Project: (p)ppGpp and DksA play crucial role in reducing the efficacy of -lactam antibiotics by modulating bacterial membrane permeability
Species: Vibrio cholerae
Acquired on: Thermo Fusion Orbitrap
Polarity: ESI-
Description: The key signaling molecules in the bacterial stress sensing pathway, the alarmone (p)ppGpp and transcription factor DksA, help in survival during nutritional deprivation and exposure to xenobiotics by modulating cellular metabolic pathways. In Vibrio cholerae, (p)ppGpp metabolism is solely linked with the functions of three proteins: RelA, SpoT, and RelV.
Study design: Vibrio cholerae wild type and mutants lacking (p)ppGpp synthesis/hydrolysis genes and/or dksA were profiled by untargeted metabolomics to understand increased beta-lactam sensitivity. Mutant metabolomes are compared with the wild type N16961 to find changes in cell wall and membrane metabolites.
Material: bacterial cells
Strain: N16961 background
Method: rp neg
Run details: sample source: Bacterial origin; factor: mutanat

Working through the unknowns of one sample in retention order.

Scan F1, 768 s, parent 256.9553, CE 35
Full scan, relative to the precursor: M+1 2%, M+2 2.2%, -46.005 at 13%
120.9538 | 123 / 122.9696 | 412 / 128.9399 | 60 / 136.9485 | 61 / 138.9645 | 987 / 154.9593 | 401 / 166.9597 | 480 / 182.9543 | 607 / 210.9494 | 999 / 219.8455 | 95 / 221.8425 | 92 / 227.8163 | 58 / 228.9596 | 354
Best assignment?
Likely inorganic or metal-containing ion. Confidence 0.80.

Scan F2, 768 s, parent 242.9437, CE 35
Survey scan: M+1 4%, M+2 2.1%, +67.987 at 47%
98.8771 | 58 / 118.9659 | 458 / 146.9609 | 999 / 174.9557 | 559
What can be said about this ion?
Likely inorganic or metal-containing ion. A better scan would help confirm this. Confidence 0.78.

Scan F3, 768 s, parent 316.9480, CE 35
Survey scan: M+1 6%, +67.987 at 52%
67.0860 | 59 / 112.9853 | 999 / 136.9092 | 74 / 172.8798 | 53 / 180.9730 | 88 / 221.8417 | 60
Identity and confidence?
Likely inorganic or metal-containing ion. Confidence 0.80.

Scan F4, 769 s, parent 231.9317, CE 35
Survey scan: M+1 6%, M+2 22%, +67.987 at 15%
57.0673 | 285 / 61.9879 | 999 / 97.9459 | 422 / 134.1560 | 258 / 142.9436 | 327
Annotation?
Likely inorganic or metal-containing ion. A better scan would help confirm this. Confidence 0.78.

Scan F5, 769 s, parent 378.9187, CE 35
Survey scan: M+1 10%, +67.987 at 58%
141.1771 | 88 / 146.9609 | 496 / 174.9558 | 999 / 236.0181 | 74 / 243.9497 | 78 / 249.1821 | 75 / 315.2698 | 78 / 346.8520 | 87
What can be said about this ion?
Likely inorganic or metal-containing ion. Confidence 0.65.

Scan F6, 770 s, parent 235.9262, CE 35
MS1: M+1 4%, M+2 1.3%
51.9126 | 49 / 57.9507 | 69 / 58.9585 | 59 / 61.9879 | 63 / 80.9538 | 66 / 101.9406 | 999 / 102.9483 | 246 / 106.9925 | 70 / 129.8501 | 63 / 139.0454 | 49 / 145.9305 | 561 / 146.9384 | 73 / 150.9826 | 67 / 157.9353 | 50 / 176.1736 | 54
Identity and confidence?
Likely inorganic or metal-containing ion. Confidence 0.80.

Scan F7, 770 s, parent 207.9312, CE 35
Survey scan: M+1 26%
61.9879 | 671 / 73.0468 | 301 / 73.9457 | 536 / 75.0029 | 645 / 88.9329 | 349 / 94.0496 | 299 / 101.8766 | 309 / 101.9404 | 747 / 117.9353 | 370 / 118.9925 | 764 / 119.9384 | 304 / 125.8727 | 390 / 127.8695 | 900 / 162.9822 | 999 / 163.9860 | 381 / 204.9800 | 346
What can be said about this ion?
Likely inorganic or metal-containing ion. Confidence 0.80.

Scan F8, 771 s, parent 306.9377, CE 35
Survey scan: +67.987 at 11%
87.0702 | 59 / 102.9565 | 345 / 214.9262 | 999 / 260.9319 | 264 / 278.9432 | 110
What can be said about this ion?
Likely inorganic or metal-containing ion. Confidence 0.80.

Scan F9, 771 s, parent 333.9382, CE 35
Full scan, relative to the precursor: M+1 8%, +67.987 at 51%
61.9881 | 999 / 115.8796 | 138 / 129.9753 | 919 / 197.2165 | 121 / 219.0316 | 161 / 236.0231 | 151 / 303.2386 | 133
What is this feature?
Reads as salt cluster ion (C4NO7F6Na2-). A better scan would help confirm this. Confidence 0.95.

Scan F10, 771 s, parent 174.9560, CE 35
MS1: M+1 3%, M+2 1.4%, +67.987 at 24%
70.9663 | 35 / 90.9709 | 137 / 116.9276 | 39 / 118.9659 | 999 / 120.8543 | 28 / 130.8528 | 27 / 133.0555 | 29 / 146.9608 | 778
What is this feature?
Reads as calcium adduct ion (CaC3H3O6-). Confidence 0.89.

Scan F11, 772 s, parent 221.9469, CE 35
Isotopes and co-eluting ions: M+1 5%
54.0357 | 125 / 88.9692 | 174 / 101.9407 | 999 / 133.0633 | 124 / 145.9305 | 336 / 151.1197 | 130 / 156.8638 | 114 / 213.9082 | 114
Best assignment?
Likely metal adduct ion. Confidence 0.60.

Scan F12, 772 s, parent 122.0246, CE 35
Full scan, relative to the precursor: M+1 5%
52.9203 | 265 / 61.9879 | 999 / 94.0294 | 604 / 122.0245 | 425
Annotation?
Ion formula probably C6H4NO2-. A better scan would help confirm this. Much of the strong signal is not assigned to this ion.

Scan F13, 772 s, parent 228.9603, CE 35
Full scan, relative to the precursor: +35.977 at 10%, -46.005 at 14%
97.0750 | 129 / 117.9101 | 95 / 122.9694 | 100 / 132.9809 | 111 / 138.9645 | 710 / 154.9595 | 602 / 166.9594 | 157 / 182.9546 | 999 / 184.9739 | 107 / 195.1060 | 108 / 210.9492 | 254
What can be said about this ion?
Likely inorganic or metal-containing ion. Confidence 0.80.

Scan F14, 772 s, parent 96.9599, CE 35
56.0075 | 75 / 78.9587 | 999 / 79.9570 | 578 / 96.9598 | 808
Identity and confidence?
Likely inorganic or metal-containing ion. A better scan would help confirm this. Confidence 0.78. The spectrum may be mixed.

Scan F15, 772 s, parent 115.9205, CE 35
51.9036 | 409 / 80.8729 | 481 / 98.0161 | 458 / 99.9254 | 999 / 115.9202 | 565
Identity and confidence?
Likely inorganic or metal-containing ion. Confidence 0.65.

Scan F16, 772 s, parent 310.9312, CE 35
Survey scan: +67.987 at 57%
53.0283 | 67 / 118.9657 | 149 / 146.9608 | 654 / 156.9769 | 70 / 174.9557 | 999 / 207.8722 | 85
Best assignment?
Likely inorganic or metal-containing ion. Confidence 0.80.
